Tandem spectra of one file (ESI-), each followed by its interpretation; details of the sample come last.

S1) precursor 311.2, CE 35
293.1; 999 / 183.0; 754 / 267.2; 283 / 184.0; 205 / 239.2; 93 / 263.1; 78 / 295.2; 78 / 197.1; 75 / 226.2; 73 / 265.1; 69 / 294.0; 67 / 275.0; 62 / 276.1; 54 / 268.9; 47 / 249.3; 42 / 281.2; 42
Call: Best ion formula, uncertain: C17H27O3S-. This spectrum alone may not be enough to confirm it. Retention time: 4019 s.

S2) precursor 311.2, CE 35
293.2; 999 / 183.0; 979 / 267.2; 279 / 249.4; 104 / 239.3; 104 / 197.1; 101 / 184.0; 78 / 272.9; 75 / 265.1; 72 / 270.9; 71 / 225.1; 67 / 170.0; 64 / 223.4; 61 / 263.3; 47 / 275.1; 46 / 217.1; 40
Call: Best ion formula, uncertain: C17H27O3S-. This spectrum alone may not be enough to confirm it. Retention time: 4058 s.

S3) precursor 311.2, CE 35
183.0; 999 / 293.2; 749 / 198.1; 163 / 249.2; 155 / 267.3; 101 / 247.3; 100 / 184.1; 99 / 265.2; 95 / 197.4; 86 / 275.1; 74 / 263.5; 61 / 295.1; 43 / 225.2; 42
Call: Best ion formula, uncertain: C17H27O3S-. This spectrum alone may not be enough to confirm it. Retention time: 4103 s.

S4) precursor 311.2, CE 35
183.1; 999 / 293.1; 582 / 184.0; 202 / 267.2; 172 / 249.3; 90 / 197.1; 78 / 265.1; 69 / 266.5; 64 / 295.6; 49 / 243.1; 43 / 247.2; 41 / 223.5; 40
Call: Best ion formula, uncertain: C17H27O3S-. This spectrum alone may not be enough to confirm it. Retention time: 4163 s.

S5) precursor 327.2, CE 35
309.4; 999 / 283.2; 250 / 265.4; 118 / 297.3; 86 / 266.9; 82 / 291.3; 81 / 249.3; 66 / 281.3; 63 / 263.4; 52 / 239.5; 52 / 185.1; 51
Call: Best ion formula, uncertain: C18H31O5-. This spectrum alone may not be enough to confirm it. Retention time: 4167 s.

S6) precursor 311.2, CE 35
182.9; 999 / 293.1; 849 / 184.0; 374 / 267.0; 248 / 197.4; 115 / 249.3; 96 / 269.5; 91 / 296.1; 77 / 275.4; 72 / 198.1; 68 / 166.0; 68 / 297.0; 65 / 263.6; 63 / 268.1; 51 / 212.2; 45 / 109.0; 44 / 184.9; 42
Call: Best ion formula, uncertain: C17H27O3S-. This spectrum alone may not be enough to confirm it. Retention time: 4193 s.

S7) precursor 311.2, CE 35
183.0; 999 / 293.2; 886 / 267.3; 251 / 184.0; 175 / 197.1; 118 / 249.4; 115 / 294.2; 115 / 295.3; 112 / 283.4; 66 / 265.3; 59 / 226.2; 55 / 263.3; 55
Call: Best ion formula, uncertain: C17H27O3S-. This spectrum alone may not be enough to confirm it. Retention time: 4249 s.

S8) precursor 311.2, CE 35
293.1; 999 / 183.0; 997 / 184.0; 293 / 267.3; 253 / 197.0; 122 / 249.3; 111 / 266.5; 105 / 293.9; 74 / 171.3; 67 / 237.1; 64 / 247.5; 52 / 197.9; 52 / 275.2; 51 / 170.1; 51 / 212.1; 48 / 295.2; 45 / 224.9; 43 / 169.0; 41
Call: Best ion formula, uncertain: C17H27O3S-. This spectrum alone may not be enough to confirm it. Retention time: 4275 s.

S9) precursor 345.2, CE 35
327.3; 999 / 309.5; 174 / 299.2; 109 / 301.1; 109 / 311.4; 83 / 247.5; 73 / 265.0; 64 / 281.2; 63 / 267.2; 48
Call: Best ion formula, uncertain: C18H33O6-. This spectrum alone may not be enough to confirm it. Retention time: 4302 s.

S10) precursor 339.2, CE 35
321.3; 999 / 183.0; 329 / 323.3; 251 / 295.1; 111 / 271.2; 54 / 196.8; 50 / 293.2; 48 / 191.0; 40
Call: Best ion formula, uncertain: C19H31O3S-. This spectrum alone may not be enough to confirm it. The spectrum may be mixed. Retention time: 4336 s.

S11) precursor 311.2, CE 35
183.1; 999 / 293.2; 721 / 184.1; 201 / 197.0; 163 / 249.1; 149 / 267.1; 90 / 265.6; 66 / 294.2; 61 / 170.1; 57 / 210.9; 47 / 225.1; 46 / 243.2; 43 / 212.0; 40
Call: Best ion formula, uncertain: C17H27O3S-. This spectrum alone may not be enough to confirm it. Retention time: 4342 s.

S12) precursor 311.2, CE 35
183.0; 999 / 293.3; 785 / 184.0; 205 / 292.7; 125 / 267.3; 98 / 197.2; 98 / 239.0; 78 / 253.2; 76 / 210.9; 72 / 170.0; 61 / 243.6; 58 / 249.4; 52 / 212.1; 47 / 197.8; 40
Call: Best ion formula, uncertain: C17H27O3S-. This spectrum alone may not be enough to confirm it. Retention time: 4369 s.

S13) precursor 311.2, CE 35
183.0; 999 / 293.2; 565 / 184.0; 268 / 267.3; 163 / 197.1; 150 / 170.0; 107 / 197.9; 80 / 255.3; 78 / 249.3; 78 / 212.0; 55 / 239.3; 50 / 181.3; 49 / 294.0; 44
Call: Best ion formula, uncertain: C17H27O3S-. This spectrum alone may not be enough to confirm it. Retention time: 4429 s.

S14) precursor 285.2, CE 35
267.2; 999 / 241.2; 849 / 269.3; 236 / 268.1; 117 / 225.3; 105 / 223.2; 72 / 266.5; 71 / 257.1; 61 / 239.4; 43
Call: Best ion formula, uncertain: C16H29O4-. This spectrum alone may not be enough to confirm it. The spectrum may be mixed. Retention time: 4441 s.

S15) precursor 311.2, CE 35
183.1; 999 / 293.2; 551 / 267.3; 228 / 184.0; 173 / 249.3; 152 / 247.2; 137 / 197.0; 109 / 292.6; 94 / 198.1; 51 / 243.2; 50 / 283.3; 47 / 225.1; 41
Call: Best ion formula, uncertain: C17H27O3S-. This spectrum alone may not be enough to confirm it. Retention time: 4459 s.

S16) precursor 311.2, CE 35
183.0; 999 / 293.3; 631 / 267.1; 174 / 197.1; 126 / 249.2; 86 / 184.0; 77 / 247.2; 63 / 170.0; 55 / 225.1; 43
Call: Best ion formula, uncertain: C17H27O3S-. This spectrum alone may not be enough to confirm it. Retention time: 4521 s.

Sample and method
MS platform: LTQ-FT (Thermo Fisher Scientific)
Run details: a blank or control run
Study: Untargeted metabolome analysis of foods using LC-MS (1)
